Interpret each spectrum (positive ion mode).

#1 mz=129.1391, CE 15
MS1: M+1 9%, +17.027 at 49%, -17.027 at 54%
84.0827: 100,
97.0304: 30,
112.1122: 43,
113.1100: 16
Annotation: Ion formula probably C7H17N2+. Much of the strong signal is not assigned to this ion. Observed at 474 s.

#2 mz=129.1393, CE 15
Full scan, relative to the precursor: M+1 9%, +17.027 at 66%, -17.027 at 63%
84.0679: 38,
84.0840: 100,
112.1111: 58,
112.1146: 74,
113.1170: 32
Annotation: Ion formula probably C7H17N2+. Observed at 480 s.

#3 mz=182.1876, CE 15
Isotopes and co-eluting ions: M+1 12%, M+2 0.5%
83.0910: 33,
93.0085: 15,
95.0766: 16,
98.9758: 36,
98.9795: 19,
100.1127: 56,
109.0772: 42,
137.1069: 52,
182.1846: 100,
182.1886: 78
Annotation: Not annotated. Observed at 467 s.

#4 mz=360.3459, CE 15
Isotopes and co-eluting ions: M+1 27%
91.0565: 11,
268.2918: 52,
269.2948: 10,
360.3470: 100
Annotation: Ion formula probably C21H46NO3+. This spectrum alone may not be enough to confirm it. Observed at 466 s.

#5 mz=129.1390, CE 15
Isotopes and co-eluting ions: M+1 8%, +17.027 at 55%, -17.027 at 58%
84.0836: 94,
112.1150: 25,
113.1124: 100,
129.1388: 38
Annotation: Ion formula C7H17N2+; adduct and structure open. A better scan would help confirm this. Much of the strong signal is not assigned to this ion. Observed at 460 s.

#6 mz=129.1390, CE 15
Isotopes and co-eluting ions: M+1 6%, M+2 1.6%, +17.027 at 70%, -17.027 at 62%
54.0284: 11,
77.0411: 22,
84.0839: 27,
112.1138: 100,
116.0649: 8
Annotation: Ion formula probably C7H17N2+. Observed at 478 s.

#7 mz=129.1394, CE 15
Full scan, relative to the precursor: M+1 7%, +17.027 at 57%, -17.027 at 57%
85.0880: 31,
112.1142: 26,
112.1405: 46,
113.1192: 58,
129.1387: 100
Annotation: Ion formula probably C7H17N2+. Estimated probability 0.71. Observed at 489 s.

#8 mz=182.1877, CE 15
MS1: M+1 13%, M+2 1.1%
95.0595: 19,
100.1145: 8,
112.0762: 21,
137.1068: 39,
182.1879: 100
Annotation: Ion formula C12H24N+; adduct and structure open. A better scan would help confirm this. Observed at 481 s.

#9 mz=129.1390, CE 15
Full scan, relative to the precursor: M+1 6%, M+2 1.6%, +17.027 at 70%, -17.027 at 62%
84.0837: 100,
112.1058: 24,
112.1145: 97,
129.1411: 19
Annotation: Ion formula C7H17N2+; adduct and structure open. A better scan would help confirm this. Much of the strong signal is not assigned to this ion. Observed at 479 s.

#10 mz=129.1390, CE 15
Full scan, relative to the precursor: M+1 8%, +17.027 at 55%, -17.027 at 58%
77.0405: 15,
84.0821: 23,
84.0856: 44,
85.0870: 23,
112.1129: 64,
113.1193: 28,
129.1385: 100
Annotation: C7H17N2+; most likely C7H16N2 as [M+H]+. No structure assigned. A better scan would help confirm this. Estimated probability 0.91. Observed at 459 s.

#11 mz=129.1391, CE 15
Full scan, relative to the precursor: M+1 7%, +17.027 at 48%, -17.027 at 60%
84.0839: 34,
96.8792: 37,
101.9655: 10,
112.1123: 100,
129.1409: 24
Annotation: C7H17N2+; most likely C7H16N2 as [M+H]+. No structure assigned. Estimated probability 0.72. Observed at 505 s.
Candidates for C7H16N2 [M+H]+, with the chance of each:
16% 1-Methylpyrrolidine-2-ethylamine, CN1CCCC1CCN
9% (1-ethylpyrrolidin-2-yl)methanamine, CCN1CCCC1CN
3% 2-piperidin-1-ylethanamine, NCCN1CCCCC1
72% something else

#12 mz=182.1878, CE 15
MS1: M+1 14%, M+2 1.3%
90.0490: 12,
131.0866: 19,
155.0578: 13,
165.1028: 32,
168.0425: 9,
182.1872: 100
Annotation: Ion formula C12H24N+; adduct and structure open. A better scan would help confirm this. Observed at 475 s.

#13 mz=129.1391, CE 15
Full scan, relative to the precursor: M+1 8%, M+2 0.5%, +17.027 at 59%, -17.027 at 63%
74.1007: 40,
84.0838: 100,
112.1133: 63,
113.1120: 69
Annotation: C7H17N2+; most likely C7H16N2 as [M+H]+. No structure assigned. Much of the strong signal is not assigned to this ion. Observed at 464 s.

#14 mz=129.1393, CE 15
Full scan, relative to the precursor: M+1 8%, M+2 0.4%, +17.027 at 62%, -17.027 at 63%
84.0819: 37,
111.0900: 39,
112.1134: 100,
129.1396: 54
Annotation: Peaks explained: 112.1134 C7H14N+, 84.0819 C5H10N+. Ion formula probably C7H17N2+. Estimated probability 0.85. Observed at 501 s.

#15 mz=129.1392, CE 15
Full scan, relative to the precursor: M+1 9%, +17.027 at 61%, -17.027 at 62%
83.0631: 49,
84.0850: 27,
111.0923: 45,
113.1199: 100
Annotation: Ion formula probably C7H17N2+. Much of the strong signal is not assigned to this ion. Observed at 484 s.

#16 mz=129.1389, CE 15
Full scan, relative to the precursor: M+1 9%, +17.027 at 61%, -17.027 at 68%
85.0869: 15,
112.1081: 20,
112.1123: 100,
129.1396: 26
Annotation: Ion formula probably C7H17N2+. Estimated probability 0.57. Observed at 472 s.

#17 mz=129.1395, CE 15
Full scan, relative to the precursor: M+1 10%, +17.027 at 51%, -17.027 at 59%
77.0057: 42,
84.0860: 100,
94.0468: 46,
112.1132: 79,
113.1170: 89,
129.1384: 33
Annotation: Ion formula C7H17N2+; adduct and structure open. A better scan would help confirm this. Much of the strong signal is not assigned to this ion. Observed at 493 s.

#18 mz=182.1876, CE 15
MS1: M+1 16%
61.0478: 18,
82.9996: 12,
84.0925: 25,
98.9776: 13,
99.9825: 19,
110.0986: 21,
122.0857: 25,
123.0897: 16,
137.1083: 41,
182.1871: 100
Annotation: Unassigned. Observed at 501 s.

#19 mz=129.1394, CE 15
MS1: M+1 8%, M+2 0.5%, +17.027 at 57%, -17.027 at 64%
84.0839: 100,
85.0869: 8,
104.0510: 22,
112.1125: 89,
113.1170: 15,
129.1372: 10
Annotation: C7H17N2+; most likely C7H16N2 as [M+H]+. No structure assigned. Much of the strong signal is not assigned to this ion. Observed at 467 s.

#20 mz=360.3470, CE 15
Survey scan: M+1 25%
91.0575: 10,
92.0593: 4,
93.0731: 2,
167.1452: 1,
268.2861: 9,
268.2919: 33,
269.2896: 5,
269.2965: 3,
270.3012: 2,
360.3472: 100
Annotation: Ion formula probably C21H46NO3+. This spectrum alone may not be enough to confirm it. Observed at 468 s.

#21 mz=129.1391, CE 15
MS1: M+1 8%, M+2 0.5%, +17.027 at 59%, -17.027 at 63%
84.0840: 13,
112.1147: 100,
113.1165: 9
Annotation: Ion formula C7H17N2+; adduct and structure open. A better scan would help confirm this. Observed at 463 s.

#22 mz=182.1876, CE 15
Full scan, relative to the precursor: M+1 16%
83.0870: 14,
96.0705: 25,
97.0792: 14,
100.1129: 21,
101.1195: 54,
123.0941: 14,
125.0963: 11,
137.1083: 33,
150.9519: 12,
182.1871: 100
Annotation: No confident match or formula. Observed at 476 s.

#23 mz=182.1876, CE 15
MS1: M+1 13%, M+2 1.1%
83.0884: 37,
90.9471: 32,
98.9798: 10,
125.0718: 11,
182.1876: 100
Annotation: Ion formula C12H24N+; adduct and structure open. A better scan would help confirm this. Observed at 491 s.

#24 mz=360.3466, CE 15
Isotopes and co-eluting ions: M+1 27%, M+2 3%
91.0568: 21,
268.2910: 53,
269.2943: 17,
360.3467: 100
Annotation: Ion formula probably C21H46NO3+. This spectrum alone may not be enough to confirm it. Observed at 504 s.

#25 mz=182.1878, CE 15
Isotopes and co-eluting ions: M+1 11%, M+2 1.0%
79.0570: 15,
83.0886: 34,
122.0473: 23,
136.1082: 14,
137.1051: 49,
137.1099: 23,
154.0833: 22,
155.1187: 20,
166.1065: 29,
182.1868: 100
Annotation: Ion formula probably C12H24N+. A better scan would help confirm this. Much of the strong signal is not assigned to this ion. Observed at 479 s.

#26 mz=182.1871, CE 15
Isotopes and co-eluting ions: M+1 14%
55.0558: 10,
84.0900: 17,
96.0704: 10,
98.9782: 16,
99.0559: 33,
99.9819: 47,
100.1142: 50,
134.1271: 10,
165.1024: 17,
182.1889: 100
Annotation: Not annotated. Observed at 469 s.

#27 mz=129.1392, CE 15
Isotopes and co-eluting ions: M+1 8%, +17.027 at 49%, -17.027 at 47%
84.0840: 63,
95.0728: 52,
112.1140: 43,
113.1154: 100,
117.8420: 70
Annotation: Ion formula C7H17N2+; adduct and structure open. A better scan would help confirm this. Much of the strong signal is not assigned to this ion. Observed at 487 s.

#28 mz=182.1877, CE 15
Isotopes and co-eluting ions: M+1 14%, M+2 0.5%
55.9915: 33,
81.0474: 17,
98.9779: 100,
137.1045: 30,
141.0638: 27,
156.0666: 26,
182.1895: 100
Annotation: Ion formula probably C12H24N+. A better scan would help confirm this. Much of the strong signal is not assigned to this ion. Observed at 484 s.

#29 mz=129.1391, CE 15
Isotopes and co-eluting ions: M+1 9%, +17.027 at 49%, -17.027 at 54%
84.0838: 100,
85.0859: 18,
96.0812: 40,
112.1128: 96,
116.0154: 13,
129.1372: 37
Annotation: C7H17N2+; most likely C7H16N2 as [M+H]+. No structure assigned. Much of the strong signal is not assigned to this ion. Observed at 475 s.

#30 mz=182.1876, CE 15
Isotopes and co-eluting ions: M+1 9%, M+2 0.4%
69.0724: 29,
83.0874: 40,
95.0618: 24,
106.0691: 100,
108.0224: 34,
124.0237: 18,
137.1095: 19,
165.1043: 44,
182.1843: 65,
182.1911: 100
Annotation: Ion formula probably C12H24N+. A better scan would help confirm this. Much of the strong signal is not assigned to this ion. Observed at 457 s.

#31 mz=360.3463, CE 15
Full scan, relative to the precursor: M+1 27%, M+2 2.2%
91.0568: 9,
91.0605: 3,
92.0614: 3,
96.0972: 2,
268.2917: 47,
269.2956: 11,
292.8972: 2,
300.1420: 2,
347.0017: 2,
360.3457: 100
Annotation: Ion formula probably C21H46NO3+. This spectrum alone may not be enough to confirm it. Observed at 476 s.

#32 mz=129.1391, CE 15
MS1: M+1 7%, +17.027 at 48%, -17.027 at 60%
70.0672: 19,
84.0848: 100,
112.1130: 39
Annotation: C7H17N2+; most likely C7H16N2 as [M+H]+. No structure assigned. Much of the strong signal is not assigned to this ion. Observed at 504 s.

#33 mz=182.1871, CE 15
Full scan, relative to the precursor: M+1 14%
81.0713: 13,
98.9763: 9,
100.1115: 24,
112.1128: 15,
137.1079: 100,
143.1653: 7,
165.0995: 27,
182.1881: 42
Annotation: Unknown. Observed at 471 s.

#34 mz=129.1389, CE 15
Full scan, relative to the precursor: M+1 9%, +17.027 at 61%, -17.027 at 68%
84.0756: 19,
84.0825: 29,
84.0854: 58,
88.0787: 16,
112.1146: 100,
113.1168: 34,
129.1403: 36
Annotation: Ion formula C7H17N2+; adduct and structure open. A better scan would help confirm this. Much of the strong signal is not assigned to this ion. Observed at 473 s.

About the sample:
Mass spectrometer: Waters SYNAPT G2-S
